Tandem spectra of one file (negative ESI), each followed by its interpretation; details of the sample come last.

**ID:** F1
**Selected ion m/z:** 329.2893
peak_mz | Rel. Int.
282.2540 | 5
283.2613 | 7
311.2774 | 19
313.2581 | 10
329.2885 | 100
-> Ion formula probably C20H41OS-. A better scan would help confirm this. Estimated probability 0.70. Retention time: 9.7 min.

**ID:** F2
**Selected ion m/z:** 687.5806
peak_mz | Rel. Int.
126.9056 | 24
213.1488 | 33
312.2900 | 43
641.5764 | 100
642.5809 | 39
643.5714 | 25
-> Precursor loses CH2O2 to 641.5764. Ion formula probably C40H79O8-. A better scan would help confirm this. Retention time: 9.7 min.

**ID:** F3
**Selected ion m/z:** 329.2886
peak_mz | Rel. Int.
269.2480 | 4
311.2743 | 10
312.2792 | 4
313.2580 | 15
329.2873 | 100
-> Ion formula probably C20H41OS-. A better scan would help confirm this. Retention time: 9.7 min.

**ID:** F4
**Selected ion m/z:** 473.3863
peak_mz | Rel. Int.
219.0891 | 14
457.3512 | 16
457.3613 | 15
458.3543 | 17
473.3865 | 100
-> Ion formula probably C27H53O6-. This ion alone may not settle the call. Retention time: 9.7 min.

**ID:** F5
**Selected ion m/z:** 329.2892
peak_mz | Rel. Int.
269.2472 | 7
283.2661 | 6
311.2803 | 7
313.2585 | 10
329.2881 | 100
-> Ion formula probably C20H41OS-. A better scan would help confirm this. Retention time: 9.8 min.

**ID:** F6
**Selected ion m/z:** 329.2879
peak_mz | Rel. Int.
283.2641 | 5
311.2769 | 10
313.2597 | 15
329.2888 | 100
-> Precursor loses H2O to 311.2769. Ion formula probably C20H41OS-. A better scan would help confirm this. Retention time: 9.8 min.

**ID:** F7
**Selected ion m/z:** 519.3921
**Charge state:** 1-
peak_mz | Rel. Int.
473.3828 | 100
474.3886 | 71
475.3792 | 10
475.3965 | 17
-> Composition C28H55O8-; not identified further. A better scan would help confirm this. Retention time: 9.8 min.

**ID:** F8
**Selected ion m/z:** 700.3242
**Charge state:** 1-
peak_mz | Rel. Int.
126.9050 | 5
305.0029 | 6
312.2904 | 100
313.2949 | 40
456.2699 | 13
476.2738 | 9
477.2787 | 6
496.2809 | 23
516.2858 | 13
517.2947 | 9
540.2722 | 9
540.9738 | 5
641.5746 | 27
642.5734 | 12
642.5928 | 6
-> Formula candidates: C40H47FN3O5S- (71% of fragment height). Retention time: 9.9 min.

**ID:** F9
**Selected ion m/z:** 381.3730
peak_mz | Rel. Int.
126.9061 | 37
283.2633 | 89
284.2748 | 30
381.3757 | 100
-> C25H49O2-; most likely C25H50O2 as [M-H]-. No structure assigned. Likely class: Fatty Acyls. A better scan would help confirm this. Estimated probability 0.82. Retention time: 9.9 min.

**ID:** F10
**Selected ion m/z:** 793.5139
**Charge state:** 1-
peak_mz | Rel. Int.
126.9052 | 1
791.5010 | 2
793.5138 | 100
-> Ion formula probably C41H77O12S-. A better scan would help confirm this. Retention time: 9.9 min.

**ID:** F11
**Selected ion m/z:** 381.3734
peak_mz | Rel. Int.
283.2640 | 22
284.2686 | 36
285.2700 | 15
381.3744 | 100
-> C25H49O2-; most likely C25H50O2 as [M-H]-. No structure assigned. Retention time: 9.9 min.

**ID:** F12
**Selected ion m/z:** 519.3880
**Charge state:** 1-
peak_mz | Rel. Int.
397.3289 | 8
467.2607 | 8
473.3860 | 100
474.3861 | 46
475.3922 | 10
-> Ion formula probably C28H55O8-. A better scan would help confirm this. Estimated probability 0.87. Retention time: 10.0 min.

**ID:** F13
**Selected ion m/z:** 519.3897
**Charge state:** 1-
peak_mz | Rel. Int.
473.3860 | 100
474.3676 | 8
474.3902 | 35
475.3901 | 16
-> Composition C28H55O8-; not identified further. A better scan would help confirm this. Estimated probability 0.91. Retention time: 10.0 min.

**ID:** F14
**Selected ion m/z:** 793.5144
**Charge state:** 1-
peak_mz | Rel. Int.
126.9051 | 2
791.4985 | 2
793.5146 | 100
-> Ion formula probably C41H77O12S-. A better scan would help confirm this. Retention time: 10.0 min.

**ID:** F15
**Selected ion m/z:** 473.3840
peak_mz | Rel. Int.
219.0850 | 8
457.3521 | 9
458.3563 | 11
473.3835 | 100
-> Ion formula probably C27H53O6-. This ion alone may not settle the call. Retention time: 10.0 min.

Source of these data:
Organism: Asparagopsis taxiformis
Acquired on: Bruker timsTOF
Study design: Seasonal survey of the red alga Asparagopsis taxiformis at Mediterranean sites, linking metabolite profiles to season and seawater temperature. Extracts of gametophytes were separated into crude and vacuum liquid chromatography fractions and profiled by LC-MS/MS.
Sample: extract: crude extract; time: Fall; material: gametophyte thalli; sampling year: 2022; sample source: sample
Project: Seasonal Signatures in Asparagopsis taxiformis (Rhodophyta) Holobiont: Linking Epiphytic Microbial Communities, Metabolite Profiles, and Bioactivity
